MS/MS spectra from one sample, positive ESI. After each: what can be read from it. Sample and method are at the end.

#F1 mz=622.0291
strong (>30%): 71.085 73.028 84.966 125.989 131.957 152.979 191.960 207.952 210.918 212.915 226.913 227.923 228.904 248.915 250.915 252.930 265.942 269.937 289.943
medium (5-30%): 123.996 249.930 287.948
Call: Small ions: 73.028 C3H5O2+, 71.085 C5H11+. Elutes at 2.1 min.

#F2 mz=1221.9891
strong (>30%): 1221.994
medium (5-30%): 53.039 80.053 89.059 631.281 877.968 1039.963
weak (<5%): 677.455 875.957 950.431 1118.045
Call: Small ions: 89.059 C4H9O2+, 53.039 C4H5+. Commonly read as 89.059 (polyethylene glycol unit), though other structures fit. Elutes at 2.1 min.

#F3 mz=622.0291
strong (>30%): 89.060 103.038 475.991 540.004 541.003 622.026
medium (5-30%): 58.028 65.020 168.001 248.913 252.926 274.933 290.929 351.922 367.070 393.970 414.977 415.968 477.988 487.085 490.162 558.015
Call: Losses from the precursor: CH2O2 + H2O to 558.015. Small ions: 89.060 C4H9O2+, 58.028 C2H4NO+. Commonly read as 89.060 (polyethylene glycol unit), though other structures fit. Elutes at 2.1 min.

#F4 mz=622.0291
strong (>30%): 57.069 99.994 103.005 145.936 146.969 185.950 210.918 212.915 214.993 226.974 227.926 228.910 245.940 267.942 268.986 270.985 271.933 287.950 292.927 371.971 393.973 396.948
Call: Small ions: 57.069 C4H9+. Elutes at 2.1 min.

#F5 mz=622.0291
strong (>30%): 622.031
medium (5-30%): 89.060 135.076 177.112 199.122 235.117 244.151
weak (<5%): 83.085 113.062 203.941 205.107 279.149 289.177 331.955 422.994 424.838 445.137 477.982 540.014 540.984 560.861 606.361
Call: Small ions: 89.060 C4H9O2+, 83.085 C6H11+. Commonly read as 89.060 (polyethylene glycol unit), though other structures fit. Elutes at 2.1 min.

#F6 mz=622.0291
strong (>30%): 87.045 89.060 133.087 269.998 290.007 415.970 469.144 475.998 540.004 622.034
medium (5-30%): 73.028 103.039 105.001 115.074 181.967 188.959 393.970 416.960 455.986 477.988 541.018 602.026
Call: Small ions: 103.039 C4H7O3+, 89.060 C4H9O2+, 87.045 C4H7O2+, 73.028 C3H5O2+. Commonly read as 89.060 (polyethylene glycol unit), though other structures fit. Elutes at 2.1 min.

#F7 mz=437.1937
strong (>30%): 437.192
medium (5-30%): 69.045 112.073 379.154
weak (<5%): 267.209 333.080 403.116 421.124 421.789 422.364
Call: Tentative composition C24H30NaO6+. This scan alone may not settle the call. Elutes at 2.1 min.

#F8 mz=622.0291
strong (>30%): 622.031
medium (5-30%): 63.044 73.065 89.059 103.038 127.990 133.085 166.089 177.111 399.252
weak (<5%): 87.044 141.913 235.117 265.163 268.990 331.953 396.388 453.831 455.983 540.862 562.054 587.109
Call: Small ions: 89.059 C4H9O2+, 87.044 C4H7O2+, 73.065 C4H9O+, 63.044 C2H7O2+. Commonly read as 89.059 (polyethylene glycol unit), though other structures fit. Elutes at 2.1 min.

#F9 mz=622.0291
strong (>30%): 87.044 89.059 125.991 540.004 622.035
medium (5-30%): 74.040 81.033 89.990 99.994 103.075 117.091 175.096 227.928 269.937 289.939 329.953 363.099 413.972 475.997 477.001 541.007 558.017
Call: Small ions: 89.059 C4H9O2+, 87.044 C4H7O2+. Commonly read as 89.059 (polyethylene glycol unit), though other structures fit. Elutes at 2.1 min.

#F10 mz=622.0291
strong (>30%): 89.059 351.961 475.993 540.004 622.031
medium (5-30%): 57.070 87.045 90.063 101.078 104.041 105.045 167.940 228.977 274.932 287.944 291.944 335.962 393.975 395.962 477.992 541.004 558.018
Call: Small ions: 89.059 C4H9O2+, 87.045 C4H7O2+, 57.070 C4H9+. Commonly read as 89.059 (polyethylene glycol unit), though other structures fit. Elutes at 2.2 min.

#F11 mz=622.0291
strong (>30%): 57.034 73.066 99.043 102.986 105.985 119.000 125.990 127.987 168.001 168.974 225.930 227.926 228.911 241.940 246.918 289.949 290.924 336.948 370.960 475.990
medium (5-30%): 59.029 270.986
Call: Small ions: 73.066 C4H9O+, 57.034 C3H5O+. Elutes at 2.2 min.

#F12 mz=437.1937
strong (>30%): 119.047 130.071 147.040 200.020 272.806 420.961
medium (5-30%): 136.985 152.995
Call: Tentative composition C24H30NaO6+. This scan alone may not settle the call. Some main peaks are unassigned, so the spectrum may be mixed. Elutes at 2.2 min.

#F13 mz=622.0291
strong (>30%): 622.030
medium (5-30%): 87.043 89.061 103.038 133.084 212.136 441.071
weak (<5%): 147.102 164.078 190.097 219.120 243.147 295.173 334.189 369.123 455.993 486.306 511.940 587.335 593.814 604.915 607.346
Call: Small ions: 147.102 C7H15O3+, 89.061 C4H9O2+. Commonly read as 89.061 (polyethylene glycol unit), though other structures fit. Elutes at 2.2 min.

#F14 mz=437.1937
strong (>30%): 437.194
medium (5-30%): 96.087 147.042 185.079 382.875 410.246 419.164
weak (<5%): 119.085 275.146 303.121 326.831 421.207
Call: Composition C24H30NaO6+; not identified further. This scan alone may not settle the call. Elutes at 2.2 min.

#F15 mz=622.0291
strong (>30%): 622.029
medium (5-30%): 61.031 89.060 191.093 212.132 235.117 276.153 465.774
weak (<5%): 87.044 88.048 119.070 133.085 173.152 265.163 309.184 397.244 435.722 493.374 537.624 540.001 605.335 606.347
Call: Small ions: 119.070 C5H11O3+, 89.060 C4H9O2+, 87.044 C4H7O2+. Commonly read as 89.060 (polyethylene glycol unit), though other structures fit. Elutes at 2.2 min.

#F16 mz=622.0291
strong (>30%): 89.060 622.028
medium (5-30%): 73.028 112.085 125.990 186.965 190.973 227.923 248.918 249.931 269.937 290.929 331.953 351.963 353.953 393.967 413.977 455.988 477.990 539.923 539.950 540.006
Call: Small ions: 89.060 C4H9O2+, 73.028 C3H5O2+. Commonly read as 89.060 (polyethylene glycol unit), though other structures fit. Elutes at 2.2 min.

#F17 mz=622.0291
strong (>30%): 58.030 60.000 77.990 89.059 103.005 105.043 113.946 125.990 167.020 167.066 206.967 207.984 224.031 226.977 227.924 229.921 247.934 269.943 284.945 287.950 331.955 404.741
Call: Small ions: 89.059 C4H9O2+. Commonly read as 89.059 (polyethylene glycol unit), though other structures fit. Elutes at 2.2 min.

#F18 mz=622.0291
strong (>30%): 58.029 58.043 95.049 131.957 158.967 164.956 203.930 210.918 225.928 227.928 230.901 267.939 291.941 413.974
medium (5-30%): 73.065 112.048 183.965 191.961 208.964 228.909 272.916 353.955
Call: Small ions: 58.029 C2H4NO+. Elutes at 2.3 min.

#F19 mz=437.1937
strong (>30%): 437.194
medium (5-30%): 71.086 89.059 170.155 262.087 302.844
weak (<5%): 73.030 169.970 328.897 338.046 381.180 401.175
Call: Tentative composition C24H30NaO6+. This scan alone may not settle the call. Elutes at 2.3 min.

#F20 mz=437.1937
strong (>30%): 105.069 [C8H9+] 257.118 [C16H17O3+ (C8H13NaO3 lost)] 280.836
medium (5-30%): 234.846 285.120 329.175 [C20H25O4+ (C4H5NaO2 lost)]
Call: Tentatively Eplerenone, COC(=O)C1CC2=CC(=O)CCC2(C)C23OC2CC2(C)C(CCC24CCC(=O)O4)C13 (C24H30O6, [M+Na]+). This scan alone may not settle the call. (p = 0.52). Elutes at 2.3 min.
Possible structures for C24H30O6 [M+Na]+ (probability): Eplerenone, COC(=O)C1CC2=CC(=O)CCC2(C)C23OC2CC2(C)C(CCC24CCC(=O)O4)C13, p=0.52 | something else, p=0.48

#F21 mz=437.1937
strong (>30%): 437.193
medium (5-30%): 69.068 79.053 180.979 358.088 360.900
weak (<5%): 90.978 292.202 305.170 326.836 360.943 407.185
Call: Tentative composition C24H30NaO6+. This scan alone may not settle the call. Elutes at 2.3 min.

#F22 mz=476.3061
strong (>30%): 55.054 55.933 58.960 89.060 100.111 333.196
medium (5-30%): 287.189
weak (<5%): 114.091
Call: Likely decaethylene glycol, OCCOCCOCCOCCOCCOCCOCCOCCOCCOCCO (C20H42O11, [M+NH4]+). Elutes at 2.3 min.

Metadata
Instrument: 6545 Q-TOF LC/MS
Study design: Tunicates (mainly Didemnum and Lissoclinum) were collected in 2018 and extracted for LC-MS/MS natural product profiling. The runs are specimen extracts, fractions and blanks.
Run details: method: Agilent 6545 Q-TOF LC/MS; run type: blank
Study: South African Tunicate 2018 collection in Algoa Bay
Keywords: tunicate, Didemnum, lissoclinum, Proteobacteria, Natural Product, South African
